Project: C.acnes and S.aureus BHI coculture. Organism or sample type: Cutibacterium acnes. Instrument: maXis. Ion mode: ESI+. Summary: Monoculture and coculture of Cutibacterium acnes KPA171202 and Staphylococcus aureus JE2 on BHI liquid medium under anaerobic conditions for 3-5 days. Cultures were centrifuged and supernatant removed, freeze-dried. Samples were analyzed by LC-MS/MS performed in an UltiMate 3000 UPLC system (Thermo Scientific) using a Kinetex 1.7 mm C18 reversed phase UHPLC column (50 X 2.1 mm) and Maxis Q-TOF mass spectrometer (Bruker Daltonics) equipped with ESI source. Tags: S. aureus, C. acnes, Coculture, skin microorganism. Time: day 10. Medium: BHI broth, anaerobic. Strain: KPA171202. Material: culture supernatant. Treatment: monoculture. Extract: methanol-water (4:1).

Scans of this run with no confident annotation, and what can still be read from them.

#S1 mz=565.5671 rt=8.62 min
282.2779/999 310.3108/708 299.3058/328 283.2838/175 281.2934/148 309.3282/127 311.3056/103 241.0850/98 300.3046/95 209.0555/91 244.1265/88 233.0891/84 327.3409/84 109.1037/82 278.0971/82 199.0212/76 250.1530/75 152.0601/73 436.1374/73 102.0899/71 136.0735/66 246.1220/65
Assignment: Ion formula probably C36H73N2O2+.

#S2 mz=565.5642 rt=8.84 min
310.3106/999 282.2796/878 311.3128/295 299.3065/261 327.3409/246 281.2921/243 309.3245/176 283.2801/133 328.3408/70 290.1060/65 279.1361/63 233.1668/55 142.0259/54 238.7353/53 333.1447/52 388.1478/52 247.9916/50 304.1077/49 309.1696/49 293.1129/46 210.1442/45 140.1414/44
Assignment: Ion formula C36H73N2O2+; adduct and structure open. This scan alone may not settle the call.

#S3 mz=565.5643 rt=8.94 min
310.3097/999 [C20H40NO+] 282.2812/851 327.3359/199 [C20H43N2O+] 311.3196/194 299.3038/167 [C18H39N2O+] 283.2817/157 328.3364/106 281.2903/98 133.0653/81 309.3330/73 359.1273/53 215.1458/52 312.3073/50 309.3090/49 303.0628/46 126.0553/46 [C6H8NO2+] 247.9948/45 284.2926/45 [C18H38NO+] 281.0895/44 305.9997/43 311.1058/43 201.1016/39
Assignment: [M+H]+ of C36H72N2O2; a weak lead is N-[2-(hexadecanoylamino)ethyl]octadecanamide, CCCCCCCCCCCCCCCCCC(=O)NCCNC(=O)CCCCCCCCCCCCCCC or something close to it. This scan alone may not settle the call.
Possible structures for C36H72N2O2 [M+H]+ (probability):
N-[2-(hexadecanoylamino)ethyl]octadecanamide, CCCCCCCCCCCCCCCCCC(=O)NCCNC(=O)CCCCCCCCCCCCCCC: 69%
other: 31%

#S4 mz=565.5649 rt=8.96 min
282.2788/999 [C18H36NO+] 310.3104/952 [C20H40NO+] 283.2818/200 299.3066/169 311.3115/162 327.3393/134 281.2946/126 [C18H37N2+] 309.3260/91 [C20H41N2+] 300.3106/67 287.1268/47 475.2327/44 120.0773/40 309.1381/39 285.1145/36 270.1519/35 328.3439/35 111.0917/35 132.9886/33 239.0764/33 340.1485/33 183.1496/33 245.0747/33
Assignment: [M+H]+ of C36H72N2O2; probably N-[2-(hexadecanoylamino)ethyl]octadecanamide, CCCCCCCCCCCCCCCCCC(=O)NCCNC(=O)CCCCCCCCCCCCCCC or a near isomer.
Possible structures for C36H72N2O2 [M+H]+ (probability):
N-[2-(hexadecanoylamino)ethyl]octadecanamide, CCCCCCCCCCCCCCCCCC(=O)NCCNC(=O)CCCCCCCCCCCCCCC: 71%
other: 29%

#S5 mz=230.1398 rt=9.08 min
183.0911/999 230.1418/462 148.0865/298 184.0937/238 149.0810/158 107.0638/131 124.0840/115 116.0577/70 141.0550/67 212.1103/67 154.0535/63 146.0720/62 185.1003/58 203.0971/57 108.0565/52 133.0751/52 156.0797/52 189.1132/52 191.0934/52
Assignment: Ion formula probably C12H16N5+. This ion alone may not settle the call.

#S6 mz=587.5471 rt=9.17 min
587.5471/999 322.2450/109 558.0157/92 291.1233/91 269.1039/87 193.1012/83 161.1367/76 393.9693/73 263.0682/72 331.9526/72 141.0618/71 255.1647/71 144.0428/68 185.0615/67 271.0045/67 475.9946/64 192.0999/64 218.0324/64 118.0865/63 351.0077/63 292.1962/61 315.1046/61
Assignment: Ion formula C36H72N2NaO2+; adduct and structure open. This ion alone may not settle the call.

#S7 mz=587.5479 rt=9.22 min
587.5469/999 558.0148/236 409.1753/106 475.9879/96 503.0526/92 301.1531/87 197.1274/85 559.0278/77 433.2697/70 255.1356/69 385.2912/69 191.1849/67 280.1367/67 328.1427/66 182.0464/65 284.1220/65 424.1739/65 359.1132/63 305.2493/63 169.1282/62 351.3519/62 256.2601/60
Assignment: Ion formula C36H72N2NaO2+; adduct and structure open. This ion alone may not settle the call.

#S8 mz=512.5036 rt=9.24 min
283.2617/999 [C18H35O2+] 256.2618/974 [C16H34NO+] 512.5021/467 [C32H66NO3+ (precursor)] 284.2691/175 102.0918/132 [C5H12NO+] 257.2619/124 274.2707/77 228.2283/68 133.0903/52 305.2460/51 311.2865/43 184.1142/41 221.1012/40 318.1432/39 236.0814/37 408.1760/37 331.1016/36 137.0972/35 484.2319/35 347.0532/33 225.1203/33 302.0480/31
Assignment: Ion formula C32H66NO3+; adduct and structure open. This scan alone may not settle the call.
Possible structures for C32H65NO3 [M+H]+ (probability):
2-[dodecyl(2-hydroxyethyl)amino]ethyl hexadecanoate, CCCCCCCCCCCCCCCC(=O)OCCN(CCO)CCCCCCCCCCCC: 10%
other: 90%

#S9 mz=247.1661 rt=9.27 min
124.0860/999 [C6H10N3+ (loss of C6H9N3)] 148.0848/202 107.0614/181 125.0879/143 165.1128/133 [C8H13N4+ (loss of C4H6N2)] 136.0610/101 [C5H6N5+ (loss of C7H13N)] 245.1034/65 190.0963/57 184.0408/54 122.0732/44 142.0934/42 187.0990/42 111.0539/41 100.0369/36 120.0424/36 159.1174/36 209.0798/36
Assignment: Ion formula probably C12H19N6+. This scan alone may not settle the call.

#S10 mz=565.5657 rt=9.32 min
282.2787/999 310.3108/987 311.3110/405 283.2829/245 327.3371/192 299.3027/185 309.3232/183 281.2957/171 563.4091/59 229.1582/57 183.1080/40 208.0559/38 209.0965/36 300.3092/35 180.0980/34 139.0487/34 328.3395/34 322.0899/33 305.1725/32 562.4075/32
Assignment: Ion formula C36H73N2O2+; adduct and structure open. This scan alone may not settle the call.

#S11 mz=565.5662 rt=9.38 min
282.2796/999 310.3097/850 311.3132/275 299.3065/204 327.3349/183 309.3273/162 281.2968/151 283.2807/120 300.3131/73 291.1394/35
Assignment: Ion formula C36H73N2O2+; adduct and structure open. This scan alone may not settle the call.

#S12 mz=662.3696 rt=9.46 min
119.0850/999 [C9H11+] 263.1264/338 [C15H19O4+] 203.1041/147 [C11H13N3O+•] 133.0629/138 [C7H7N3+•] 132.1015/135 [C6H14NO2+] 120.0862/119 136.0644/94 264.1270/72 244.1249/65 532.2857/54 531.2756/53 [C39H35N2+ (loss of CH13N3O4)] 245.1252/51 397.2025/44 312.0778/43 235.1567/42 115.0508/40 156.0547/38 199.1566/37 299.1031/36 229.1577/36 398.2176/35 182.0430/33
Assignment: Ion formula probably C40H48N5O4+.

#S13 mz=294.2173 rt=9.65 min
249.1593/999 [C14H21N2O2+ (loss of C2H7N)] 147.0539/528 [C8H7N2O+ (loss of C8H21NO)] 221.1637/451 [C13H21N2O+ (loss of C3H7NO)] 294.2159/451 [C16H28N3O2+ (precursor)] 201.1031/333 158.0581/317 193.1332/185 [C11H17N2O+ (loss of C5H11NO)] 248.1469/148 247.1402/141 148.0580/120 130.0655/107 [C9H8N+ (loss of C7H20N2O2)] 137.0683/91 247.1145/88 250.1523/87 202.0902/82 165.1026/79 237.1084/78 125.0678/77 279.1287/74 164.1087/72 176.0639/72 181.0992/70
Assignment: Likely formula C16H27N3O2 ([M+H]+, ion C16H28N3O2+).

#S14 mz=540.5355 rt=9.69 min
256.2632/999 [C16H34NO+] 311.2941/722 [C20H39O2+] 540.5341/719 [C34H70NO3+ (precursor)] 284.2968/410 282.2802/256 283.2759/242 257.2639/181 312.3011/154 281.2983/68 274.2748/58 357.0630/56 285.2964/54 226.0461/47 199.0862/41 361.0351/41 269.0956/38 139.0895/37 303.0213/36 477.2517/35 229.0420/35 107.0220/34 265.1388/34
Assignment: Ion formula probably C34H70NO3+. This scan alone may not settle the call.

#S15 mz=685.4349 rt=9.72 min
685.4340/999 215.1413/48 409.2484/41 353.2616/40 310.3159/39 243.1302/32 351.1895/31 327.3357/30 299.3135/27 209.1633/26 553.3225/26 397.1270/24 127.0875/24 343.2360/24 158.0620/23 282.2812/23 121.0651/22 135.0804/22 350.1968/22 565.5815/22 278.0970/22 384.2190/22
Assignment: Ion formula probably C42H63NaO4P+. This ion alone may not settle the call.
